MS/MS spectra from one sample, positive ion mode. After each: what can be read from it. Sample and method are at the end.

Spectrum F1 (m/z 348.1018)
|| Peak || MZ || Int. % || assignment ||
|| 1 || 348.1006 || 13 || precursor ||
|| 2 || 285.1419 || 8 ||  ||
|| 3 || 284.1393 || 36 || C16H18N3O2+ (O2S lost) ||
|| 4 || 270.1143 || 5 ||  ||
|| 5 || 269.1186 || 10 ||  ||
|| 6 || 254.0921 || 7 || C14H12N3O2+ (C2H6O2S lost) ||
|| 7 || 252.1165 || 5 ||  ||
|| 8 || 214.0540 || 16 || C9H12NO3S+ ||
|| 9 || 205.0627 || 3 ||  ||
|| 10 || 204.0636 || 11 ||  ||
|| 11 || 182.0675 || 4 ||  ||
|| 12 || 181.0066 || 15 || C7H5N2O2S+ ||
|| 13 || 168.1028 || 39 || C9H14NO2+ ||
|| 14 || 167.0896 || 3 ||  ||
|| 15 || 166.0854 || 33 || C9H12NO2+ ||
|| 16 || 153.0119 || 5 || C6H5N2OS+ ||
|| 17 || 151.0986 || 30 || C9H13NO+• ||
|| 18 || 150.0909 || 100 || C9H12NO+ ||
|| 19 || 149.0699 || 7 || C8H9N2O+ ||
|| 20 || 137.0750 || 6 ||  ||
|| 21 || 136.0754 || 31 || C8H10NO+ ||
|| 22 || 135.0551 || 44 || C7H7N2O+ ||
|| 23 || 122.0944 || 4 ||  ||
|| 24 || 121.0873 || 7 ||  ||
|| 25 || 120.0803 || 51 || C8H10N+ ||
|| 26 || 93.0710 || 7 ||  ||
Call: Tentatively COc1c(C)cnc(CS(=O)(=O)c2nc3ccc(O)cc3[nH]2)c1C (C16H17N3O4S, [M+H]+). Likely class: Benzimidazoles. (p = 0.54). RT 3.1 min.
Structure candidates for C16H17N3O4S [M+H]+, most likely first: COc1c(C)cnc(CS(=O)(=O)c2nc3ccc(O)cc3[nH]2)c1C, p=0.54; not listed, p=0.46

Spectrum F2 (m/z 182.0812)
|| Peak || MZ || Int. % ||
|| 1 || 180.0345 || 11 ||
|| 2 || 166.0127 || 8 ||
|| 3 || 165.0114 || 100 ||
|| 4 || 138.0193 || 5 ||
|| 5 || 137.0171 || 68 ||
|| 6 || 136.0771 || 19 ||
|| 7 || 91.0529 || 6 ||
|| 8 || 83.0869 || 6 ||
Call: Tentative composition C9H12NO3+. Some main peaks are unassigned, so the spectrum may be mixed. RT 3.1 min.

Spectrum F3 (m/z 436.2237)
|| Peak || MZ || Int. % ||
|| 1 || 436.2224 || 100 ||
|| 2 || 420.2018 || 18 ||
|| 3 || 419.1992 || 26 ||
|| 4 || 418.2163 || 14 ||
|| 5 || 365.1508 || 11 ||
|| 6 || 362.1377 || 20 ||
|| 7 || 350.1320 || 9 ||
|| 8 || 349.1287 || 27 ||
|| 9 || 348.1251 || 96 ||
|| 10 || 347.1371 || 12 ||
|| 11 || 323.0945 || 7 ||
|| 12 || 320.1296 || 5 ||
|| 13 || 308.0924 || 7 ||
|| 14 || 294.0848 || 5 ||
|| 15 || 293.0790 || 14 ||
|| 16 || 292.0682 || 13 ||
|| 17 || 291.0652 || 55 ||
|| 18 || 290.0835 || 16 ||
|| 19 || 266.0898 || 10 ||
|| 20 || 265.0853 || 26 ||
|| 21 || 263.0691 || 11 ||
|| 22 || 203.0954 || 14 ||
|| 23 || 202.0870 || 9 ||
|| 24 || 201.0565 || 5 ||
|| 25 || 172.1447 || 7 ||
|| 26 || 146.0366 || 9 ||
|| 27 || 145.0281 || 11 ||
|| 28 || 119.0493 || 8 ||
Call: Composition C25H30N3O4+; not identified further. A better scan would help confirm this. RT 3.2 min.

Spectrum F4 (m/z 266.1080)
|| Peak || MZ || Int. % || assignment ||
|| 1 || 266.1072 || 9 || precursor ||
|| 2 || 248.0950 || 7 ||  ||
|| 3 || 231.0675 || 3 ||  ||
|| 4 || 216.0471 || 3 ||  ||
|| 5 || 205.0541 || 4 ||  ||
|| 6 || 194.0491 || 6 || C7H8N5S+ (C4H8O lost) ||
|| 7 || 183.0499 || 5 ||  ||
|| 8 || 182.0494 || 100 || C6H8N5S+ (C5H8O lost) ||
|| 9 || 167.0280 || 6 || C7H7N2OS+ (C4H9N3 lost) ||
|| 10 || 165.0228 || 18 || C6H5N4S+ ||
|| 11 || 152.0552 || 5 ||  ||
|| 12 || 148.1136 || 3 ||  ||
|| 13 || 140.0256 || 3 ||  ||
|| 14 || 135.0492 || 3 ||  ||
|| 15 || 134.0465 || 40 || C5H4N5+ ||
|| 16 || 121.0643 || 5 || C8H9O+ ||
Call: Likely CSc1nc(NCC=C(C)CO)c2[nH]cnc2n1 (C11H15N5OS, [M+H]+). (p = 0.73). RT 3.3 min.
Structure candidates for C11H15N5OS [M+H]+, most likely first: CSc1nc(NCC=C(C)CO)c2[nH]cnc2n1, p=0.73; not listed, p=0.27

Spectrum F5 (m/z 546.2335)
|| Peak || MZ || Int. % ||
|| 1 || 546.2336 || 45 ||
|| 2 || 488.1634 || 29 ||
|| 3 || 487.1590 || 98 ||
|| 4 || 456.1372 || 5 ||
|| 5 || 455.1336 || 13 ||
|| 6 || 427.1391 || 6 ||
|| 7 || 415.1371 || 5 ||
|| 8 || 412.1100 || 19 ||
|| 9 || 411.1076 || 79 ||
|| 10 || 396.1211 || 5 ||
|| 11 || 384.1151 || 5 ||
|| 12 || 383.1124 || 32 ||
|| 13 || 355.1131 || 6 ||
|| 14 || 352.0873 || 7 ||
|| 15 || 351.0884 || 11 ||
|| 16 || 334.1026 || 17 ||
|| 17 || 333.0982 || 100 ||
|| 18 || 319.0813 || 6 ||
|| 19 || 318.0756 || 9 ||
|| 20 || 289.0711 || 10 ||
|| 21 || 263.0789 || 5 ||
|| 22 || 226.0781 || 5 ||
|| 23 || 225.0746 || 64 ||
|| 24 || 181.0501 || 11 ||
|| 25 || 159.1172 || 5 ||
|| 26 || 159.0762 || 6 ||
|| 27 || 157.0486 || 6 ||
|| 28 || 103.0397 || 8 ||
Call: Mass differences fit C3H9N to 487.1590. Fragments with one fitting formula: 159.0762 C6H11N2O3+. RT 3.4 min.

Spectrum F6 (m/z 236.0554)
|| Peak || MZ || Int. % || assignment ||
|| 1 || 220.0488 || 5 ||  ||
|| 2 || 219.0477 || 10 ||  ||
|| 3 || 218.0447 || 100 || C11H8NO4+ (H2O lost) ||
|| 4 || 192.0698 || 5 ||  ||
|| 5 || 190.0511 || 11 ||  ||
|| 6 || 176.0324 || 6 ||  ||
|| 7 || 162.0527 || 21 ||  ||
|| 8 || 148.0388 || 25 || C8H6NO2+ (C3H4O3 lost) ||
|| 9 || 147.0327 || 5 ||  ||
|| 10 || 146.0607 || 7 || C9H8NO+ (C2H2O4 lost) ||
|| 11 || 146.0247 || 5 ||  ||
|| 12 || 134.0233 || 6 || C7H4NO2+ ||
|| 13 || 121.0458 || 5 ||  ||
|| 14 || 120.0440 || 10 || C7H6NO+ ||
|| 15 || 119.0371 || 13 || C7H5NO+• ||
|| 16 || 117.0557 || 7 ||  ||
|| 17 || 92.0480 || 11 ||  ||
|| 18 || 79.0533 || 6 || C6H7+ ||
Call: C11H10NO5+; most likely C11H9NO5 as [M+H]+. No structure assigned. (p = 0.86). RT 3.4 min.

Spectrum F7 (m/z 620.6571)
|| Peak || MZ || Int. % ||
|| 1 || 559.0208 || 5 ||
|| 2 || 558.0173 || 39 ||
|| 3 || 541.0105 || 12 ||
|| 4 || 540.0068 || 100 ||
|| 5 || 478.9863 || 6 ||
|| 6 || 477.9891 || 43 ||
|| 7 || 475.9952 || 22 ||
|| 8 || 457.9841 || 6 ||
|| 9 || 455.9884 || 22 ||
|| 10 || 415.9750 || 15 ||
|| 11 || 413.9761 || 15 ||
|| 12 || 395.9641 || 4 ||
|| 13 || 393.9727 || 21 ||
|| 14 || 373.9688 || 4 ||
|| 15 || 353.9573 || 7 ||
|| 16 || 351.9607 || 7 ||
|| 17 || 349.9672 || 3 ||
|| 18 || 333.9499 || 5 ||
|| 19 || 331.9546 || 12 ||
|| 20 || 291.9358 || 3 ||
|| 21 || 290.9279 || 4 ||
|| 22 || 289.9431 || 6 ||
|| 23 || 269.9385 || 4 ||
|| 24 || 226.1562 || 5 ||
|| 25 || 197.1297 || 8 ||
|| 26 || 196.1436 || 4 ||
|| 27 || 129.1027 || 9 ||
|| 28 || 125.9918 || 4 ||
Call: Likely inorganic or metal-containing ion. (p = 0.80). RT 3.5 min.

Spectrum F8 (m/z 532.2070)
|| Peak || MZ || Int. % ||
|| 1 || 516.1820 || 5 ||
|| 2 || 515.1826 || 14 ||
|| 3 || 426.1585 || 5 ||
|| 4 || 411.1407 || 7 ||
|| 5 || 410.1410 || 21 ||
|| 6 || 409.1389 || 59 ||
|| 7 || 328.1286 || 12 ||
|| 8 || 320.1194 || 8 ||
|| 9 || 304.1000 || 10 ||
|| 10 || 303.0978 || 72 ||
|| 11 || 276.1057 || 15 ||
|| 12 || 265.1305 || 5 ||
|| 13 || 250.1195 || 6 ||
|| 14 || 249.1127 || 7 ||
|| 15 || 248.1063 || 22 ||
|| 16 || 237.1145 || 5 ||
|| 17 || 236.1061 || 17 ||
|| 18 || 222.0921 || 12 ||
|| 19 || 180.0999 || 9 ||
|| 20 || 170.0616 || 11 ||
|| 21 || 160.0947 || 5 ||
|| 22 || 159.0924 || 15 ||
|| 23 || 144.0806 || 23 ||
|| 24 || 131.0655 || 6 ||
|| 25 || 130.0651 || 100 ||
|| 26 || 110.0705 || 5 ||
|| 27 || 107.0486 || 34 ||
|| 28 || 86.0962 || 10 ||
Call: Fragments with one fitting formula: 144.0806 C10H10N+, 130.0651 C9H8N+, 107.0486 C7H7O+, 86.0962 C5H12N+. Possible markers: 130.0651 (indole methylene). RT 3.6 min.

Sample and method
Species: Homo sapiens
Instrument: maXis
Preparation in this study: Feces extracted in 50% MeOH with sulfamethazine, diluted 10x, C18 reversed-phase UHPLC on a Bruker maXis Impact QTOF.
Run details: treatment: no buffer; method: C18 RP-UHPLC, Bruker maXis Impact; clinical group: HIV infection with opioid and methamphetamine addiction; extract: 50% methanol; material: feces
Data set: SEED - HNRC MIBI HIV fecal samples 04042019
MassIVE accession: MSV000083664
